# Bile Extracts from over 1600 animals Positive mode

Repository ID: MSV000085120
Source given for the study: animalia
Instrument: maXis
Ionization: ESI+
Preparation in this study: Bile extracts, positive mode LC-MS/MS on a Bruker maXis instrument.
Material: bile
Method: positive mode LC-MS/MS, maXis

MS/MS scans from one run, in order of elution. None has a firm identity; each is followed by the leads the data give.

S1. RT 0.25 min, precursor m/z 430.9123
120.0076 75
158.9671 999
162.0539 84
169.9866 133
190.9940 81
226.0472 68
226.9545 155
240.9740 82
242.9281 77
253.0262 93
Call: Likely inorganic or metal-containing ion. This scan alone may not settle the call. Confidence 0.64.

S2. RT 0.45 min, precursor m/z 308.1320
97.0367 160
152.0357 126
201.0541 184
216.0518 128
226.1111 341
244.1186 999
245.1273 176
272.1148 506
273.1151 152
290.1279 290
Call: Best ion formula, uncertain: C12H22NO8+. This scan alone may not settle the call.

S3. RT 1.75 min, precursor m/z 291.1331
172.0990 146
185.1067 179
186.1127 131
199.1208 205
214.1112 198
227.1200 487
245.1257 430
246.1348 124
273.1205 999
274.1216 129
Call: The ion is C15H19N2O4+. This scan alone may not settle the call.

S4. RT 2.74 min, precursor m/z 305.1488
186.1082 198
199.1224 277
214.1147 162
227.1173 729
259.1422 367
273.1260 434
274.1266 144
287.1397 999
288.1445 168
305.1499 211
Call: Best ion formula, uncertain: C16H21N2O4+. Confidence 0.58.
Fragment ions: 199.1224 C13H15N2+ | 227.1173 C14H15N2O+ | 259.1422 C15H19N2O2+ | 287.1397 C16H19N2O3+ | 305.1499 precursor

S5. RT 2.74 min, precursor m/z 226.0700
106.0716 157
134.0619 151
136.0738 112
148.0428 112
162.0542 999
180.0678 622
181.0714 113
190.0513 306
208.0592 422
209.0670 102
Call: The ion is C10H12NO5+. This scan alone may not settle the call.

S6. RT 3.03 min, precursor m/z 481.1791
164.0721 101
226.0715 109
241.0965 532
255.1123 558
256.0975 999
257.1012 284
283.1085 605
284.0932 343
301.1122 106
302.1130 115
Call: Best ion formula, uncertain: C22H29N2O10+. Confidence 0.72.
Fragment ions: 226.0715 C10H12NO5+ | 241.0965 C14H13N2O2+ | 255.1123 C15H15N2O2+ | 256.0975 C15H14NO3+ | 283.1085 C16H15N2O3+ | 284.0932 C19H12N2O+• | 301.1122 C10H21O10+ | 302.1130 C17H18O5+•

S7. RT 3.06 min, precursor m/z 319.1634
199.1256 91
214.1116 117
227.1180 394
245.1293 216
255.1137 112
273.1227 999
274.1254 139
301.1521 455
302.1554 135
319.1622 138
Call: Likely formula C17H22N2O4 ([M+H]+, ion C17H23N2O4+). Confidence 0.89.
Fragment ions: 227.1180 C14H15N2O+ | 245.1293 C14H17N2O2+ | 255.1137 C15H15N2O2+ | 273.1227 C15H17N2O3+ | 319.1622 precursor

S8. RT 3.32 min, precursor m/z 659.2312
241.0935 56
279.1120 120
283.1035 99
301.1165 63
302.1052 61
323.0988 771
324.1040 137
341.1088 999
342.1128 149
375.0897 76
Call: Best ion formula, uncertain: C32H36N4NaO10+. Confidence 0.54.
Fragment ions: 279.1120 C17H15N2O2+ | 375.0897 C14H16N4NaO7+

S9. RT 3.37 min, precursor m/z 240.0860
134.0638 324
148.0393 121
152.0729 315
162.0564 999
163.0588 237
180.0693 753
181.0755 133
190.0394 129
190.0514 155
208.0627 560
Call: Best ion formula, uncertain: C11H14NO5+. This scan alone may not settle the call. Much of the strong signal is not assigned to this ion.

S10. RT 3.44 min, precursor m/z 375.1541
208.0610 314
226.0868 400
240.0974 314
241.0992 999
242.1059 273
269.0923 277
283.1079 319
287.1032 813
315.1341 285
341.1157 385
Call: Best ion formula, uncertain: C19H23N2O6+. Confidence 0.63.
Ranked candidates for C19H22N2O6 [M+H]+: 0.11 Cc1cc2cc3c(=O)[nH]c(=O)cc-3n(CC(O)C(O)C(O)CO)c2cc1C | 0.08 COCc1cn(C(C)=O)c2cc(OC)c3c(c12)C(=O)C(C)(C(=O)OC)N3C | 0.03 COC(=O)C1=C(CO)NC(C)=C(C(=O)OCC(C)=O)C1c1ccccc1N (in silico) | 0.78 not listed
Fragment ions: 208.0610 C10H10NO4+ | 226.0868 C14H12NO2+ | 240.0974 C12H16O5+• | 242.1059 C14H14N2O2+• | 269.0923 C15H13N2O3+ | 283.1079 C16H15N2O3+ | 287.1032 C15H15N2O4+ | 315.1341 C17H19N2O4+

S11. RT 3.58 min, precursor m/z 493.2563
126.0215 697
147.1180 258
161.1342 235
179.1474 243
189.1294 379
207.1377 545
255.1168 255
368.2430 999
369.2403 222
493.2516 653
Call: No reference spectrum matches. No confident formula.

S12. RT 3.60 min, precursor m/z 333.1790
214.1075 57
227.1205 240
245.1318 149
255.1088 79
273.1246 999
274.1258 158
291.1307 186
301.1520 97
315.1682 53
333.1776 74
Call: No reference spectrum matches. Formula candidates: C18H25N2O4+ (score 0.57, explains 41%). Top candidate: [M+H]+ of C18H24N2O4. Under C18H25N2O4+: fragment formulas: 315.1682 C18H23N2O3+, 273.1246 C15H17N2O3+, 214.1075 C10H16NO4+.

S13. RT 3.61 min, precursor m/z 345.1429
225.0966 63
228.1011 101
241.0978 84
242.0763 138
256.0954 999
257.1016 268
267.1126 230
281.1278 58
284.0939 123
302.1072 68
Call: Best ion formula, uncertain: C18H21N2O5+. Confidence 0.55.
Fragment ions: 228.1011 C14H14NO2+ | 241.0978 C14H13N2O2+ | 256.0954 C15H14NO3+ | 267.1126 C16H15N2O2+ | 281.1278 C17H17N2O2+

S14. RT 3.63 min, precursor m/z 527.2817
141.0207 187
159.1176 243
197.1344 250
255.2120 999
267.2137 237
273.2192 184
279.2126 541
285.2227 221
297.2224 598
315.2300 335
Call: Best ion formula, uncertain: C27H43O10+. This scan alone may not settle the call. Confidence 0.74.
Fragment ions: 159.1176 C12H15+ | 255.2120 C19H27+ | 273.2192 C19H29O+ | 285.2227 C20H29O+ | 297.2224 C21H29O+ | 315.2300 C21H31O2+

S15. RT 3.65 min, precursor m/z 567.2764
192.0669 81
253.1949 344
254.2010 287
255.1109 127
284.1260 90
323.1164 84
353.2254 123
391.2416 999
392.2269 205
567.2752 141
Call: Best ion formula, uncertain: C27H44NaO11+. This scan alone may not settle the call.

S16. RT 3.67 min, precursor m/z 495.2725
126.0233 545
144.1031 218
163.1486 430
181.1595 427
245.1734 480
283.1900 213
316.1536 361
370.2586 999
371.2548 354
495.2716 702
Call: Likely formula C22H42N2O8S ([M+H]+, ion C22H43N2O8S+). Confidence 0.84.
Ranked candidates for C22H42N2O8S [M+H]+: 0.21 C[N+](C)(C)CC(CC(=O)[O-])OC(=O)CCCCCCCCCCCC(=O)NCCS(=O)(=O)O (in silico) | 0.79 not listed
Fragment ions: 163.1486 C12H19+ | 181.1595 C12H21O+ | 245.1734 C13H25O4+ | 283.1900 C16H27O4+ | 370.2586 C20H36NO5+ | 371.2548 C19H35N2O5+ | 495.2716 precursor

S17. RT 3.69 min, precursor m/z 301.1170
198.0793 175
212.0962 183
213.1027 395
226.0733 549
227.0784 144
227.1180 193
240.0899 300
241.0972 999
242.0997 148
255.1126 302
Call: Likely formula C16H16N2O4 ([M+H]+, ion C16H17N2O4+). Confidence 0.77.
Fragment ions: 198.0793 C12H10N2O+• | 213.1027 C13H13N2O+ | 226.0733 C13H10N2O2+• | 227.1180 C14H15N2O+ | 240.0899 C14H12N2O2+• | 241.0972 C14H13N2O2+ | 255.1126 C15H15N2O2+

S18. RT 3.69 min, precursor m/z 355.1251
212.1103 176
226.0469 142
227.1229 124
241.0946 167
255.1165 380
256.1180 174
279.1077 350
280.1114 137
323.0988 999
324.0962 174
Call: Best ion formula, uncertain: C17H20N2NaO5+. This ion alone may not settle the call. Confidence 0.73.
Fragment ions: 226.0469 C11H9NNaO3+ | 241.0946 C12H14N2NaO2+ | 323.0988 C16H16N2NaO4+

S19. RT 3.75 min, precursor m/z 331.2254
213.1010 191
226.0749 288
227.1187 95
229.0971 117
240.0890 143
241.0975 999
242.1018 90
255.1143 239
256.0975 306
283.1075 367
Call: Best ion formula, uncertain: C21H31O3+. May be an in-source fragment. Much of the strong signal is not assigned to this ion.

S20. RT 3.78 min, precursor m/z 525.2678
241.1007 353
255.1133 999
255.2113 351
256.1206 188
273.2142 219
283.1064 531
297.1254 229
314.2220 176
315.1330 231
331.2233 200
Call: Best ion formula, uncertain: C27H41O10+. This scan alone may not settle the call. Much of the strong signal is not assigned to this ion.

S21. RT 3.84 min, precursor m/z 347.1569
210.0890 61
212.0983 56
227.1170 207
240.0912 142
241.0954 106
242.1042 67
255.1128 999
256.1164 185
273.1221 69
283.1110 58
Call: Best ion formula, uncertain: C18H23N2O5+. Confidence 0.55.
Fragment ions: 227.1170 C14H15N2O+ | 241.0954 C14H13N2O2+ | 255.1128 C15H15N2O2+ | 273.1221 C15H17N2O3+

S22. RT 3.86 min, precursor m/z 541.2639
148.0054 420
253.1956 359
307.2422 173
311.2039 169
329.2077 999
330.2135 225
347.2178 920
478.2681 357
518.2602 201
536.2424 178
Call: Best ion formula, uncertain: C27H41O11+. This scan alone may not settle the call. Much of the strong signal is not assigned to this ion.

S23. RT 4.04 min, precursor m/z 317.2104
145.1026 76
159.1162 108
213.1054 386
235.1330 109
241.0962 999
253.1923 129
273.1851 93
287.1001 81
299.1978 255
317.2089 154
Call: Likely formula C20H28O3 ([M+H]+, ion C20H29O3+). Much of the strong signal is not assigned to this ion.

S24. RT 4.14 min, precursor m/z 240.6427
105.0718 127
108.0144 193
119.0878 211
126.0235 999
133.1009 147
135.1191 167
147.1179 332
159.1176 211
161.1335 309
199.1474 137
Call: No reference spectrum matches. No confident formula.

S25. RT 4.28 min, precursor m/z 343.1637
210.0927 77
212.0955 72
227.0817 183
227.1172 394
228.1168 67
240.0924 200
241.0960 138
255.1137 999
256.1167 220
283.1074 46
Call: Likely formula C19H22N2O4 ([M+H]+, ion C19H23N2O4+). Confidence 0.81.
Fragment ions: 227.0817 C13H11N2O2+ | 227.1172 C14H15N2O+ | 241.0960 C14H13N2O2+ | 255.1137 C15H15N2O2+ | 283.1074 C16H15N2O3+

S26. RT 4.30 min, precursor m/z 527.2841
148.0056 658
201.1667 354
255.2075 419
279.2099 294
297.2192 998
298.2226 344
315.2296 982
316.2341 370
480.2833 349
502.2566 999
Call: The ion is C27H43O10+. Much of the strong signal is not assigned to this ion.

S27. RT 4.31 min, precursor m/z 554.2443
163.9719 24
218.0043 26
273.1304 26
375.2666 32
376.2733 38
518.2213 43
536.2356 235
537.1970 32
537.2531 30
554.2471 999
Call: Best ion formula, uncertain: C29H36N3O8+. This scan alone may not settle the call. Confidence 0.68.
Fragment ions: 218.0043 C5H4N3O7+ | 273.1304 C8H21N2O8+ | 375.2666 C27H35O+ | 376.2733 C25H34N3+ | 536.2356 C29H34N3O7+ | 554.2471 precursor

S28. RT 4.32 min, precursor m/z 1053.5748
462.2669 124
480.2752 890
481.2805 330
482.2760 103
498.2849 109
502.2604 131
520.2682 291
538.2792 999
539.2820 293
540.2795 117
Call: The ion is C52H90N2NaO14S2+. Much of the strong signal is not assigned to this ion.

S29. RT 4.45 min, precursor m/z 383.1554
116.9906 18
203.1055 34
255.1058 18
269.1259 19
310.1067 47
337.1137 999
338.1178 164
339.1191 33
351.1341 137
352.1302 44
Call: Likely formula C19H24N2O5 ([M+Na]+, ion C19H24N2NaO5+). This ion alone may not settle the call. Confidence 0.84.
Fragment ions: 310.1067 C18H16NO4+ | 337.1137 C17H18N2NaO4+

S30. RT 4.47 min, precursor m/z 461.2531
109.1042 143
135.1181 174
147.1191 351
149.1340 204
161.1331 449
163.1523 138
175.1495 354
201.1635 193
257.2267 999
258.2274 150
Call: Best ion formula, uncertain: C26H37O7+.
